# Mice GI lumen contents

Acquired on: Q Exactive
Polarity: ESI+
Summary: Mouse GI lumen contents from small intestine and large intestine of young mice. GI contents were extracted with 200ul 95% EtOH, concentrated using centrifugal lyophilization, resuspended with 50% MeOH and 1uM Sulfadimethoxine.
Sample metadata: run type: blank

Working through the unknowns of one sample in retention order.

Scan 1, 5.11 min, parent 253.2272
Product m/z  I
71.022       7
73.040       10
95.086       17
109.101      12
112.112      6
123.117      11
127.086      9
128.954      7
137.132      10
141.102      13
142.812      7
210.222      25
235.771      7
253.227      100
Tentative composition C15H29N2O+. Estimated probability 0.85.
Peak formulas, by exact mass: 73.040 C2H5N2O+ | 95.086 C7H11+ | 109.101 C8H13+ | 112.112 C7H14N+ | 123.117 C9H15+ | 127.086 C6H11N2O+ | 137.132 C10H17+ | 141.102 C7H13N2O+ | 210.222 C14H28N+ (loss of HNCO) | 253.227 C15H29N2O+ (precursor)

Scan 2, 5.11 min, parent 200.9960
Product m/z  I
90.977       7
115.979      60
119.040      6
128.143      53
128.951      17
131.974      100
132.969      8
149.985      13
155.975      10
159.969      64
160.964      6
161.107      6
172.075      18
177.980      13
Likely inorganic or metal-containing ion. Estimated probability 0.80.

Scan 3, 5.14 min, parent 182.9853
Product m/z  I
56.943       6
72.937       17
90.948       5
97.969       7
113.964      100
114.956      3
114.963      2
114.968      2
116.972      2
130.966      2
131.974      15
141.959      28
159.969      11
Likely inorganic or metal-containing ion. Estimated probability 0.80.
